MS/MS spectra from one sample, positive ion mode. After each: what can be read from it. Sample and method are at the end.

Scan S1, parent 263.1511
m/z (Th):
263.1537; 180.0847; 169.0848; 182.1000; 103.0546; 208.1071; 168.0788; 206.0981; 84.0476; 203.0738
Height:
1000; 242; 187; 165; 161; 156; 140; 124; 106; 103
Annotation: Fragments with one fitting formula: 103.0546 C8H7+. It comes off at 15.8 min.

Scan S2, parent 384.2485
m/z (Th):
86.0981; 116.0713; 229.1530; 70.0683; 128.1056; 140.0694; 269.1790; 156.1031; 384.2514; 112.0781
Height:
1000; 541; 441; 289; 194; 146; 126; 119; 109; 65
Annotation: Composition C19H34N3O5+; not identified further. This ion alone may not settle the call. It comes off at 15.8 min.

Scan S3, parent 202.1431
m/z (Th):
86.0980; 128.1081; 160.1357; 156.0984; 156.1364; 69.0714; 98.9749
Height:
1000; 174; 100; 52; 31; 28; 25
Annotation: Ion formula probably C10H20NO3+. The call may need more than this one scan. Much of the strong signal is not assigned to this ion. It comes off at 15.9 min.

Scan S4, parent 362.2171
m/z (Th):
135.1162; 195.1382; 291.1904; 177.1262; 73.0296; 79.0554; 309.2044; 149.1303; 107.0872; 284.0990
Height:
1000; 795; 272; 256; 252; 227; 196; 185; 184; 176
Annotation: Fragments with one fitting formula: 79.0554 C6H7+, 73.0296 C3H5O2+. It comes off at 15.9 min.

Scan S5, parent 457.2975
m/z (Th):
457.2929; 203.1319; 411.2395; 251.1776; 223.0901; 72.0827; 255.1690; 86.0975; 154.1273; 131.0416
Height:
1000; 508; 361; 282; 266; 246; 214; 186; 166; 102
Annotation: Fragments with one fitting formula: 86.0975 C5H12N+. Often a marker: 86.0975 (leucine or isoleucine immonium); isomers are possible. It comes off at 15.9 min.

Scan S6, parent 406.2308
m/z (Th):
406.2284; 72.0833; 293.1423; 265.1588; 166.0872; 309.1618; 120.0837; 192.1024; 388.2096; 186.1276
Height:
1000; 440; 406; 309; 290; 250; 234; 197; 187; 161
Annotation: Composition C19H33N3NaO5+; not identified further. This scan alone may not settle the call. It comes off at 16.0 min.

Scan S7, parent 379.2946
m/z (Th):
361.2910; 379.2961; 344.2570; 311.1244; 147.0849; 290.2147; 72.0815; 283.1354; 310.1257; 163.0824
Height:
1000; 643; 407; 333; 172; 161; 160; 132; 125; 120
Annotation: Ion formula probably C22H39N2O3+. It comes off at 16.0 min.

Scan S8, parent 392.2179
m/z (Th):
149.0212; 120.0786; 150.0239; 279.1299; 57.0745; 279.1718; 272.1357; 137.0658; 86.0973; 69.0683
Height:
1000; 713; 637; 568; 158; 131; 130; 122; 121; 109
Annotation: Ion formula probably C20H30N3O5+. The call may need more than this one scan. It comes off at 16.0 min.
Candidates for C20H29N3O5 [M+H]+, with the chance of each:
  Pro-Ile-Tyr, CCC(C)C(NC(=O)C1CCCN1)C(=O)NC(Cc1ccc(O)cc1)C(=O)O: 15%
  Pro-Leu-Tyr, CC(C)CC(NC(=O)C1CCCN1)C(=O)NC(Cc1ccc(O)cc1)C(=O)O: 4%
  not listed: 81%
Fragment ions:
  86.0973 = C5H12N+
  272.1357 = C12H20N2O5+•
  279.1718 = C15H23N2O3+

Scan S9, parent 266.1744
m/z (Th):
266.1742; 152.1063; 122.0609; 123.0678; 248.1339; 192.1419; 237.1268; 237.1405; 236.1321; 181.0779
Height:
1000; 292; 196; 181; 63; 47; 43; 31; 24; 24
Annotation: Ranked ion formulas (unconfirmed): C15H24NO3+ (45% of fragment height). The first would be C15H23NO3 as [M+H]+. If C15H24NO3+: fragment formulas: 152.1063 C9H14NO+, 122.0609 C7H8NO+. It comes off at 16.1 min.

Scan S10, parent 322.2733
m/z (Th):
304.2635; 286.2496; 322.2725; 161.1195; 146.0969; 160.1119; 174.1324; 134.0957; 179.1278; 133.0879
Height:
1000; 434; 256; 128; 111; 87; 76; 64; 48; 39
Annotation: Neutral losses: H2O to 304.2635. It comes off at 16.1 min.

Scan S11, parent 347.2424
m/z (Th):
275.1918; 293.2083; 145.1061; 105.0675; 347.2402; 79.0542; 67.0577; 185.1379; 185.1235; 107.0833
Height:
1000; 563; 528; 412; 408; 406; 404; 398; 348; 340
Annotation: Fragments with one fitting formula: 79.0542 C6H7+. It comes off at 16.2 min.

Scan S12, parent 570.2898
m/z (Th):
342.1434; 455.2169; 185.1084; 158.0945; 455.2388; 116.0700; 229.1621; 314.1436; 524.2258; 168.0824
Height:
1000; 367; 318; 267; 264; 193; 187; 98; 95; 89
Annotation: Likely formula C29H39N5O7 ([M+H]+, ion C29H40N5O7+). This scan alone may not settle the call. It comes off at 16.2 min.
Fragment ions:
  116.0700 = C5H10NO2+
  185.1084 = C12H13N2+
  455.2169 = C25H31N2O6+

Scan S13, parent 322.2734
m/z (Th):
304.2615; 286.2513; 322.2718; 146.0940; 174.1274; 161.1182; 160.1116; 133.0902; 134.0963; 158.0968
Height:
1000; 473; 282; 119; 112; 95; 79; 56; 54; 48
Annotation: Fragments with one fitting formula: 134.0963 C9H12N+. It comes off at 16.2 min.

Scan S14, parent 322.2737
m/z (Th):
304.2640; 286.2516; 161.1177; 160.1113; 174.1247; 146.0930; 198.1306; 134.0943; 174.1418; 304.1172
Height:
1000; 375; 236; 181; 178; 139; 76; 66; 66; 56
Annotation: Neutral losses: H2O to 304.2640. Ranked ion formulas (unconfirmed): C20H36NO2+ (42% of fragment height). The first would be C20H35NO2 as [M+H]+. If C20H36NO2+: fragment formulas: 304.2640 C20H34NO+, 286.2516 C20H32N+, 160.1113 C11H14N+. It comes off at 16.2 min.

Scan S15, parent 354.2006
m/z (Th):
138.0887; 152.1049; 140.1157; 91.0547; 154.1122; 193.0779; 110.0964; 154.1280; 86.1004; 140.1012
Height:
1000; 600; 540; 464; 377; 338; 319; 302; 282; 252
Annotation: Fragments with one fitting formula: 110.0964 C7H12N+, 91.0547 C7H7+. Often a marker: 91.0547 (benzyl or tropylium); isomers are possible. It comes off at 16.2 min.

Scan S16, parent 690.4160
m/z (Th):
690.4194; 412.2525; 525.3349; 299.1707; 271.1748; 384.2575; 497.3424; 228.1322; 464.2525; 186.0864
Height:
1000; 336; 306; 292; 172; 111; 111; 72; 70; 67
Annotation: Likely formula C34H55N7O8 ([M+H]+, ion C34H56N7O8+). It comes off at 16.2 min.
Fragment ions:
  228.1322 = C8H16N6O2+•
  412.2525 = C14H34N7O7+
  464.2525 = C22H34N5O6+
  690.4194 = C34H56N7O8+ (precursor)

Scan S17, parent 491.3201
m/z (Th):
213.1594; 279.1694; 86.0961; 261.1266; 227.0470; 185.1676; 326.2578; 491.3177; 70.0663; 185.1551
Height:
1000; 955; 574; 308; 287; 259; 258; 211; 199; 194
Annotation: Ion formula probably C26H43N4O5+. It comes off at 16.3 min.
Fragment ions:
  70.0663 = C4H8N+
  86.0961 = C5H12N+
  213.1594 = C11H21N2O2+
  261.1266 = C19H17O+
  279.1694 = C15H23N2O3+
  326.2578 = C21H32N3+
  491.3177 = C26H43N4O5+ (precursor)

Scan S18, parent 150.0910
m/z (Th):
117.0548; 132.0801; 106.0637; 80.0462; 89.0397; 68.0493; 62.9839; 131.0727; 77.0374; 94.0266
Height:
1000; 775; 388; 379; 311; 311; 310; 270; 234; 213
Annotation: Composition C9H12NO+; not identified further. Possibly formed in the source. It comes off at 16.3 min.

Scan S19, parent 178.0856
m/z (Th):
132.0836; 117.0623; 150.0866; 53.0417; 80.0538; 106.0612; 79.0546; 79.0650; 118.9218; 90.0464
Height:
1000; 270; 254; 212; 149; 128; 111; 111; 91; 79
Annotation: Composition C10H12NO2+; not identified further. Much of the strong signal is not assigned to this ion. It comes off at 16.3 min.

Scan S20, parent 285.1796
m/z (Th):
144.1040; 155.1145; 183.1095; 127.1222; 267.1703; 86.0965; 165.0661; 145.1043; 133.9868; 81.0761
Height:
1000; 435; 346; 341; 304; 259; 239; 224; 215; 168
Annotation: Neutral losses: H2O to 267.1703. Fragments with one fitting formula: 127.1222 C7H15N2+, 86.0965 C5H12N+. Often a marker: 86.0965 (leucine or isoleucine immonium); isomers are possible. It comes off at 16.3 min.

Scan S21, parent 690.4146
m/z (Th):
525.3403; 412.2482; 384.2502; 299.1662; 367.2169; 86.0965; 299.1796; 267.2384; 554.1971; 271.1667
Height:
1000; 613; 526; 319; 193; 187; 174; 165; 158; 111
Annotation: Likely formula C34H55N7O8 ([M+H]+, ion C34H56N7O8+). This scan alone may not settle the call. It comes off at 16.3 min.
Fragment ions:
  86.0965 = C5H12N+

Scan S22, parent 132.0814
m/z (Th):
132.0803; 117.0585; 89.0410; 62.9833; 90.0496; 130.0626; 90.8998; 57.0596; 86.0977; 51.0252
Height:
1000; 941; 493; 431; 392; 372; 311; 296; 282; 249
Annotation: Composition C9H10N+; not identified further. Much of the strong signal is not assigned to this ion. It comes off at 16.3 min.

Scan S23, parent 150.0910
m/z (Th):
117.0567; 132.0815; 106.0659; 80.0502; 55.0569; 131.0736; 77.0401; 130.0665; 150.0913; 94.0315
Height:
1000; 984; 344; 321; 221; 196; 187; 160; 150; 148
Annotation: Likely formula C9H11NO ([M+H]+, ion C9H12NO+). It comes off at 16.3 min.
Fragment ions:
  80.0502 = C5H6N+
  106.0659 = C7H8N+
  117.0567 = C8H7N+•
  131.0736 = C9H9N+•
  132.0815 = C9H10N+
  150.0913 = C9H12NO+ (precursor)

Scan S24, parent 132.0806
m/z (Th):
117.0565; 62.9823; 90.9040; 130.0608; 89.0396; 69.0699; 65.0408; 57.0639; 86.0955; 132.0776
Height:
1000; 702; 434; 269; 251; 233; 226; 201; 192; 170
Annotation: Composition C9H10N+; not identified further. Much of the strong signal is not assigned to this ion. It comes off at 16.3 min.

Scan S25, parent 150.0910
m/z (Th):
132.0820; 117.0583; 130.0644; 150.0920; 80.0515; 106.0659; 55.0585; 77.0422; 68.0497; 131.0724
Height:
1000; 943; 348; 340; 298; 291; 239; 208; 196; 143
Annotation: Likely formula C9H11NO ([M+H]+, ion C9H12NO+). It comes off at 16.3 min.
Fragment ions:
  68.0497 = C4H6N+
  106.0659 = C7H8N+
  117.0583 = C8H7N+•
  131.0724 = C9H9N+•
  132.0820 = C9H10N+
  150.0920 = C9H12NO+ (precursor)

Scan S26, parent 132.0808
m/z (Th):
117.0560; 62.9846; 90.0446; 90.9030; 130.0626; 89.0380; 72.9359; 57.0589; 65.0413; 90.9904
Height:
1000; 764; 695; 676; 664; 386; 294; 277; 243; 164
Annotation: Composition C9H10N+; not identified further. This ion alone may not settle the call. Much of the strong signal is not assigned to this ion. It comes off at 16.3 min.

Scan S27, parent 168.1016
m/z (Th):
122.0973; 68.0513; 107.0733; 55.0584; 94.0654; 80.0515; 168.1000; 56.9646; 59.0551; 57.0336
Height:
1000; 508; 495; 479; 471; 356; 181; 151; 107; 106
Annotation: Tentatively 3-methyl-2-pyrrol-1-ylbutanoic acid, CC(C)C(C(=O)O)n1cccc1 (C9H13NO2, [M+H]+). It comes off at 16.3 min.
Candidates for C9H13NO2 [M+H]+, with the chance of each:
  3-methyl-2-pyrrol-1-ylbutanoic acid, CC(C)C(C(=O)O)n1cccc1: 56%
  not listed: 44%
Fragment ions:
  57.0336 = C3H5O+
  94.0654 = C6H8N+
  107.0733 = C7H9N+•
  122.0973 = C8H12N+

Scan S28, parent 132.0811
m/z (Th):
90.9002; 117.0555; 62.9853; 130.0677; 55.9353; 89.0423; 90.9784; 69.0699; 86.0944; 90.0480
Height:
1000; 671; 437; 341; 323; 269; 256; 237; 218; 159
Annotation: Composition C9H10N+; not identified further. This scan alone may not settle the call. Much of the strong signal is not assigned to this ion. It comes off at 16.4 min.

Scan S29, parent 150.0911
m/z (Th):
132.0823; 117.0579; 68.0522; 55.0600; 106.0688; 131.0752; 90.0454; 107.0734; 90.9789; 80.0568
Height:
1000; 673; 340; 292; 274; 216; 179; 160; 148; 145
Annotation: Ion formula probably C9H12NO+. Possibly formed in the source. It comes off at 16.4 min.

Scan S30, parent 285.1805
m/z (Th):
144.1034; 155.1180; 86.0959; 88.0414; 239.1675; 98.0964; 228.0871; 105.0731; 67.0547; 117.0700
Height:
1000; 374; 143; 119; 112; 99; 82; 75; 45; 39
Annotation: Fragments with one fitting formula: 98.0964 C6H12N+, 86.0959 C5H12N+. It comes off at 16.4 min.

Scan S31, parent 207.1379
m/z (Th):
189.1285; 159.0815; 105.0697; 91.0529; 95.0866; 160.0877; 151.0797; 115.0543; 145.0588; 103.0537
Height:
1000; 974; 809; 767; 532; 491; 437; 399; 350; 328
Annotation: Likely formula C13H18O2 ([M+H]+, ion C13H19O2+). It comes off at 16.4 min.
Fragment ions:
  95.0866 = C7H11+
  103.0537 = C8H7+
  105.0697 = C8H9+
  159.0815 = C11H11O+
  160.0877 = C11H12O+•
  189.1285 = C13H17O+

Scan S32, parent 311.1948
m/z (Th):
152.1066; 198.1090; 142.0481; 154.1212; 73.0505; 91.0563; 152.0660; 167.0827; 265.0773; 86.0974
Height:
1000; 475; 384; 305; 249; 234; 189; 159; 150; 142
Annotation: Ion formula probably C16H27N2O4+. This scan alone may not settle the call. It comes off at 16.4 min.

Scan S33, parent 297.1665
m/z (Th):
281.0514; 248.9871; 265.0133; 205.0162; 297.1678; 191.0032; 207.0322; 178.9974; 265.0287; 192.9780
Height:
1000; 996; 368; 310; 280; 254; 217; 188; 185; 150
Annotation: Likely siloxane background ion. This scan alone may not settle the call. It comes off at 16.5 min.

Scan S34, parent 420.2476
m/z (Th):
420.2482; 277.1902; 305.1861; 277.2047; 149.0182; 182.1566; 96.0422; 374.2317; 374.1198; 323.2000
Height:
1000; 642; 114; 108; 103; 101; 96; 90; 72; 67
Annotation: Likely formula C22H33N3O5 ([M+H]+, ion C22H34N3O5+). Class: Carboxylic acids and derivatives. It comes off at 16.5 min.
Fragment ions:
  149.0182 = C3H5N2O5+
  277.1902 = C16H25N2O2+
  277.2047 = C17H27NO2+•
  305.1861 = C17H25N2O3+
  323.2000 = C20H25N3O+•
  420.2482 = C22H34N3O5+ (precursor)

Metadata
Source given for the study: vinegar
MS platform: Agilent 5977B,  TripleTOF5600
This injection: material: commercial vinegar
Title: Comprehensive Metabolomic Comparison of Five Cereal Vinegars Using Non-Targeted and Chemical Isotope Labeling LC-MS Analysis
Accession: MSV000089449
